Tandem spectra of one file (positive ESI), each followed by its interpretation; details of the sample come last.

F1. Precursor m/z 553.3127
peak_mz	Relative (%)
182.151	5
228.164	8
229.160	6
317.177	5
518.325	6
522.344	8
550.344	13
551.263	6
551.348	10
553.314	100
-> Tentative composition C28H50KO8+. Another ion of the same compound would help confirm this. It comes off at 5.5 min.

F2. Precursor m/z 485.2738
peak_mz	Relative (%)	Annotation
111.043	12	C6H7O2+
137.060	59	C8H9O2+
138.063	9
147.118	10
175.114	12
277.179	94	C17H25O3+
278.182	22
435.238	100	C24H35O7+ loss of CH6O2
436.242	26
467.265	10	C25H39O8+ loss of H2O
-> Tentative composition C25H41O9+. Another ion of the same compound would help confirm this. Confidence 0.81. It comes off at 4.3 min.

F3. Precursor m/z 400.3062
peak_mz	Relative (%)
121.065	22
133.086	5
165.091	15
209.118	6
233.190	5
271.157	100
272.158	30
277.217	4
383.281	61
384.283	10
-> Ion formula C22H42NO5+; adduct and structure open. Some main peaks are unassigned, so the spectrum may be mixed. It comes off at 5.5 min.

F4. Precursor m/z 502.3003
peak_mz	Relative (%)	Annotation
111.043	6
137.059	42	C8H9O2+
141.056	6
161.092	10
231.175	8	C16H23O+
277.180	38	C17H25O3+
278.184	9
435.236	100	C24H35O7+ loss of CH9NO2
436.244	29	C24H36O7+•
468.258	8	C24H38NO8+ loss of CH6O
-> C25H44NO9+; most likely C25H40O9 as [M+NH4]+. No structure assigned. Confidence 0.77. It comes off at 4.3 min.

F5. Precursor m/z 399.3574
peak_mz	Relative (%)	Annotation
133.065	6	C9H9O+
175.112	3
275.203	4
296.294	100	C19H38NO+ loss of C4H9NO2
297.297	20
381.263	22
382.269	5
399.356	11	C23H47N2O3+ precursor
-> [M+H]+ of C23H46N2O3; probably pendecamaine, CCCCCCCCCCCCCCCC(=O)NCCC[N+](C)(C)CC(=O)[O-] or a near isomer. Class: Carboxylic acids and derivatives. Confidence 0.78. It comes off at 4.9 min.
Structure candidates for C23H46N2O3 [M+H]+, most likely first: pendecamaine, CCCCCCCCCCCCCCCC(=O)NCCC[N+](C)(C)CC(=O)[O-] 0.78; other 0.22

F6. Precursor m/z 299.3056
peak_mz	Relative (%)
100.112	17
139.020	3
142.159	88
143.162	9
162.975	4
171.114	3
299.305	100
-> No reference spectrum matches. Formula candidates: C18H39N2O+ (score 0.50, explains 44%). Top candidate: [M+H]+ of C18H38N2O. Under C18H39N2O+: main product ions: 142.159 C9H20N+, 100.112 C6H14N+. It comes off at 3.3 min.

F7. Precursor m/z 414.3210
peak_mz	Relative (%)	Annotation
121.065	6	C8H9O+
147.080	7	C10H11O+
165.089	9
177.111	11
227.124	7
271.154	100	C14H23O5+ loss of C9H21N
272.158	16
291.230	9
397.297	33	C23H41O5+ loss of NH3
398.297	11
-> [M+NH4]+ of C23H40O5; a weak lead is CCCCCCC(C)(C)c1ccc(OCCOCCOCCOCCO)cc1 or something close to it. Confidence 0.51. It comes off at 6.4 min.
Structure candidates for C23H40O5 [M+NH4]+, most likely first: CCCCCCC(C)(C)c1ccc(OCCOCCOCCOCCO)cc1 0.41; other 0.59

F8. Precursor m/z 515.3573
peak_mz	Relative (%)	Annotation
121.064	23	C8H9O+
133.086	30
147.081	23	C10H11O+
165.091	27	C10H13O2+
177.113	23
233.189	33	C16H25O+
277.216	37	C18H29O2+
321.240	20
403.232	100	C20H35O8+ loss of C8H16
515.357	87	C28H51O8+ precursor
-> Tentatively CC(C)(C)CC(C)(C)c1ccc(OCCOCCOCCOCCOCCOCCOCCO)cc1 (C28H50O8, [M+H]+). Class: Benzene and substituted derivatives. Confidence 0.62. It comes off at 5.4 min.
Structure candidates for C28H50O8 [M+H]+, most likely first: CC(C)(C)CC(C)(C)c1ccc(OCCOCCOCCOCCOCCOCCOCCO)cc1 0.62; other 0.38

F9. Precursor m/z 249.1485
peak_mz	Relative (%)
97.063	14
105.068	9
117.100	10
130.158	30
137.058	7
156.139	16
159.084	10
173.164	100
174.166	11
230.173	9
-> Ion formula C15H21O3+; adduct and structure open. A better scan would help confirm this. Some main peaks are unassigned, so the spectrum may be mixed. It comes off at 3.1 min.

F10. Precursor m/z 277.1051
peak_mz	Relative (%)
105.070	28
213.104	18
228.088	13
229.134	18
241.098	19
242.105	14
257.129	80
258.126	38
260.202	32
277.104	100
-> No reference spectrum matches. No formula scored well. By mass alone: 105.070 C8H9+. It comes off at 2.9 min.

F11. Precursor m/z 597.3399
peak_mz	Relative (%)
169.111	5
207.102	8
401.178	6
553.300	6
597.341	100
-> Ion formula C30H54KO9+; adduct and structure open. Another ion of the same compound would help confirm this. It comes off at 5.4 min.

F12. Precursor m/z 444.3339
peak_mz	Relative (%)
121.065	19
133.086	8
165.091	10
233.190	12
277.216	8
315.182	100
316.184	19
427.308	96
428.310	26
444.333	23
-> Ion formula C24H46NO6+; adduct and structure open. It comes off at 5.5 min.

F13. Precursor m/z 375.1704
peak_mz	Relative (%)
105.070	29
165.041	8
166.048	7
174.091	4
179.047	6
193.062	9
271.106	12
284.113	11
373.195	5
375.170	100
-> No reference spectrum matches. No formula scored well. By mass alone: 105.070 C8H9+. It comes off at 3.6 min.

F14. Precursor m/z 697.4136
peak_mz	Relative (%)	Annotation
220.090	7	C5H15N3NaO5+
333.179	9
460.235	8	C25H34NO7+
487.271	7
584.331	49
585.331	24
597.367	6	C33H49N4O6+ loss of C3H9NaO2
677.446	6
695.359	7
697.415	100	C36H58N4NaO8+ precursor
-> C36H58N4NaO8+; most likely C36H58N4O8 as [M+Na]+. No structure assigned. Confidence 0.81. It comes off at 5.2 min.
Structure candidates for C36H58N4O8 [M+Na]+, most likely first: Veraguamide H, C#CCCCC1OC(=O)C(C(C)C)N(C)C(=O)C2CCCN2C(=O)C(C(C)C)OC(=O)C(C(C)C)N(C)C(=O)C(C(C)C)NC(=O)C1C 0.44; C#CCCCC1OC(=O)C(C(C)C)N(C)C(=O)C2CCCN2C(=O)C(C(C)CC)OC(=O)C(C(C)C)NC(=O)C(C(C)C)NC(=O)C1C (in silico) 0.05; other 0.51

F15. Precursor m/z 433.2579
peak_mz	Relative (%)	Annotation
107.049	14	C7H7O+
109.104	5
135.080	69	C9H11O+
136.084	6
147.113	6
209.117	100	C12H17O3+
210.121	17
265.181	21	C16H25O3+ loss of C9H12O3
266.184	9
433.258	9	C25H37O6+ precursor
-> Tentatively CCCCOCC(O)COc1ccc(C(C)(C)c2ccc(OCC(O)CO)cc2)cc1 (C25H36O6, [M+H]+). Confidence 0.51. It comes off at 3.8 min.
Structure candidates for C25H36O6 [M+H]+, most likely first: CCCCOCC(O)COc1ccc(C(C)(C)c2ccc(OCC(O)CO)cc2)cc1 0.51; CC(C)COCC(O)COc1ccc(C(C)(C)c2ccc(OCC(O)CO)cc2)cc1 (in silico) 0.03; other 0.46

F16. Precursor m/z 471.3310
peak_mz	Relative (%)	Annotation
121.066	35	C8H9O+
133.085	52
165.091	40	C10H13O2+
177.112	26
233.189	29	C16H25O+
277.217	47	C18H29O2+ loss of C8H18O5
321.239	18
359.206	100	C18H31O7+ loss of C8H16
360.209	41
471.330	81	C26H47O7+ precursor
-> Tentatively CC(C)(C)CC(C)(C)c1ccc(OCCOCCOCCOCCOCCOCCO)cc1 (C26H46O7, [M+H]+). Class: Benzene and substituted derivatives. Confidence 0.59. It comes off at 5.5 min.
Structure candidates for C26H46O7 [M+H]+, most likely first: CC(C)(C)CC(C)(C)c1ccc(OCCOCCOCCOCCOCCOCCO)cc1 0.59; other 0.41

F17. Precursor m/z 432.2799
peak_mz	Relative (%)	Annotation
133.086	26	C6H13O3+
177.112	23	C8H17O4+
221.142	13	C13H19NO2+•
265.162	7
327.203	5	C14H31O8+ loss of C4H11NO2
371.235	8
397.255	5
415.253	100	C18H39O10+ loss of NH3
416.257	24
432.278	13	C18H42NO10+ precursor
-> [M+NH4]+ of C18H38O10, probably Nonaethylene glycol, OCCOCCOCCOCCOCCOCCOCCOCCOCCO. Confidence 0.85. It comes off at 2.6 min.
Structure candidates for C18H38O10 [M+NH4]+, most likely first: Nonaethylene glycol, OCCOCCOCCOCCOCCOCCOCCOCCOCCO 0.85; other 0.15

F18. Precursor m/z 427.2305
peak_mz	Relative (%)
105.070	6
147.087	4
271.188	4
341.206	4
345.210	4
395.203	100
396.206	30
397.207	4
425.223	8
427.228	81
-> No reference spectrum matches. No formula scored well. Mass differences fit CH4O to 395.203. By mass alone: 105.070 C8H9+. It comes off at 3.6 min.

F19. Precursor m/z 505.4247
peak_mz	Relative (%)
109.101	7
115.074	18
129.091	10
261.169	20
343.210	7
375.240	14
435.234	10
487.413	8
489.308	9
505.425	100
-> Tentative composition C32H57O4+. A better scan would help confirm this. It comes off at 4.5 min.

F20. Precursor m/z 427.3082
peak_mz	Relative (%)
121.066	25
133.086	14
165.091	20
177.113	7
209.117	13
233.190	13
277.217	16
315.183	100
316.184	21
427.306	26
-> Ion formula C24H43O6+; adduct and structure open. It comes off at 5.5 min.

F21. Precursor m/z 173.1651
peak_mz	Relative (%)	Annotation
105.071	4
117.103	12	C5H13N2O+ loss of C4H8
118.103	6
130.159	33	C8H20N+ loss of HNCO
131.161	11
156.140	12
173.165	100	C9H21N2O+ precursor
-> C9H21N2O+; most likely C9H20N2O as [M+H]+. No structure assigned. A better scan would help confirm this. Confidence 0.84. It comes off at 3.1 min.
Structure candidates for C9H20N2O [M+H]+, most likely first: 1,1-dibutylurea, CCCCN(CCCC)C(N)=O 0.25; 1,1-bis(2-methylpropyl)urea, CC(C)CN(CC(C)C)C(N)=O 0.03; other 0.72

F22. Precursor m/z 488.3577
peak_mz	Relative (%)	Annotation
121.064	12	C8H9O+
165.091	9	C10H13O2+
177.112	8
233.188	18	C16H25O+
277.215	11
359.206	57	C18H31O7+ loss of C8H19N
360.210	13
471.331	100	C26H47O7+ loss of NH3
472.335	26
488.358	46	C26H50NO7+ precursor
-> [M+NH4]+ of C26H46O7, probably CC(C)(C)CC(C)(C)c1ccc(OCCOCCOCCOCCOCCOCCO)cc1. Confidence 0.75. It comes off at 5.5 min.
Structure candidates for C26H46O7 [M+NH4]+, most likely first: CC(C)(C)CC(C)(C)c1ccc(OCCOCCOCCOCCOCCOCCO)cc1 0.75; other 0.25

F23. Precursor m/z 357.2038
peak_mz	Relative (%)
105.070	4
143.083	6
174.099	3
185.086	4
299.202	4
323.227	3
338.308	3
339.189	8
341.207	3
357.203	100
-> Ion formula C20H30NaO4+; adduct and structure open. It comes off at 3.8 min.

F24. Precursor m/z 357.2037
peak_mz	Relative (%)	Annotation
103.076	11	C5H11O2+
105.067	9
123.079	10
143.085	11	C11H11+
157.100	9
171.123	16
301.217	14
337.196	9
339.194	9	C20H28NaO3+ loss of H2O
357.203	100	C20H30NaO4+ precursor
-> Tentative composition C20H30NaO4+. A better scan would help confirm this. Confidence 0.80. It comes off at 4.2 min.

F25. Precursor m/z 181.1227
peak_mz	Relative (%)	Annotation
101.003	6
105.070	8	C8H9+ loss of C3H8O2
107.086	11	C8H11+ loss of C3H6O2
121.100	7	C9H13+ loss of C2H4O2
135.117	15	C10H15+ loss of CH2O2
139.076	5	C8H11O2+ loss of C3H6
145.102	6
153.126	4
163.113	14	C11H15O+ loss of H2O
181.122	100	C11H17O2+ precursor
-> [M+H]+ of C11H16O2, probably Dihydroactinidiolide, CC1(C)CCCC2(C)OC(=O)C=C12. A better scan would help confirm this. Confidence 0.78. It comes off at 3.2 min.
Structure candidates for C11H16O2 [M+H]+, most likely first: Dihydroactinidiolide, CC1(C)CCCC2(C)OC(=O)C=C12 0.78; other 0.22

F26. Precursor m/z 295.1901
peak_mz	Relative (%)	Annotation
109.100	9
125.063	10
137.059	65	C8H9O2+ loss of C9H18O2
145.100	13	C11H13+ loss of C6H14O4
220.178	11
231.175	13	C16H23O+ loss of CH2O2 + H2O
249.183	31
277.180	100	C17H25O3+ loss of H2O
278.184	23
295.194	11	C17H27O4+ precursor
-> Tentative composition C17H27O4+. Another ion of the same compound would help confirm this. Confidence 0.76. It comes off at 3.4 min.

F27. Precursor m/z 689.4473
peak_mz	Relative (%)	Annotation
135.080	14	C9H11O+
198.112	12	C10H16NO3+
212.128	9	C11H18NO3+
214.142	9
228.159	12	C12H22NO3+
366.203	10	C18H28N3O5+
574.346	32	C31H48N3O7+ loss of C6H13NO
575.351	19	C35H47N2O5+ loss of C2H14N2O3
687.426	78
689.446	100	C37H61N4O8+ precursor
-> Tentative composition C37H61N4O8+. Confidence 0.69. It comes off at 6.0 min.
Structure candidates for C37H60N4O8 [M+H]+, most likely first: Veraguamide C, C#CCCCC1OC(=O)C(C(C)C)N(C)C(=O)C2CCCN2C(=O)C(C(C)CC)OC(=O)C(C(C)C)N(C)C(=O)C(C(C)C)NC(=O)C1C 0.14; other 0.86

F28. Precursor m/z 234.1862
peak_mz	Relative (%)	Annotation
104.050	3	C7H6N+ loss of C8H18O
105.034	34	C7H5O+ loss of C8H19N
106.037	3
122.060	4	C7H8NO+ loss of C8H16
178.122	7	C11H16NO+ loss of C4H8
234.186	100	C15H24NO+ precursor
-> Tentatively N,N-dibutylbenzamide, CCCCN(CCCC)C(=O)c1ccccc1 (C15H23NO, [M+H]+). Confidence 0.51. It comes off at 4.5 min.
Structure candidates for C15H23NO [M+H]+, most likely first: N,N-dibutylbenzamide, CCCCN(CCCC)C(=O)c1ccccc1 0.51; other 0.49

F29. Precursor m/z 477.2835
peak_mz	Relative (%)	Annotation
107.048	10	C7H7O+
135.081	52	C9H11O+
145.065	5	C10H9O+
173.096	20	C12H13O+
174.096	6
209.117	100	C12H17O3+
210.120	12
211.121	5
309.207	14	C18H29O4+ loss of C9H12O3
341.180	7
-> [M+H]+ of C27H40O7, probably CCCCOCCOCC(O)COc1ccc(C(C)(C)c2ccc(OCC(O)CO)cc2)cc1. Confidence 0.72. It comes off at 3.7 min.
Structure candidates for C27H40O7 [M+H]+, most likely first: CCCCOCCOCC(O)COc1ccc(C(C)(C)c2ccc(OCC(O)CO)cc2)cc1 0.72; other 0.28

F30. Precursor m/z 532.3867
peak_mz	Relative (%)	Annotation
121.065	10	C8H9O+
133.086	8
147.080	7	C10H11O+
177.113	7
233.190	16	C16H25O+
277.216	10	C18H29O2+
403.233	22	C20H35O8+ loss of C8H19N
515.359	88	C28H51O8+ loss of NH3
516.361	26
532.385	100	C28H54NO8+ precursor
-> [M+NH4]+ of C28H50O8, probably CC(C)(C)CC(C)(C)c1ccc(OCCOCCOCCOCCOCCOCCOCCO)cc1. Class: Benzene and substituted derivatives. Confidence 0.76. It comes off at 5.5 min.
Structure candidates for C28H50O8 [M+NH4]+, most likely first: CC(C)(C)CC(C)(C)c1ccc(OCCOCCOCCOCCOCCOCCOCCO)cc1 0.76; CCCCCC(C)(C)c1ccc(OCCOCCOCCOCCOCCOCCOCCO)cc1 0.04; other 0.20

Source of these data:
Organism or sample type: Cyanobacteria
MS platform: maXis
Study: Cyanobacteria Plate 32 33 34
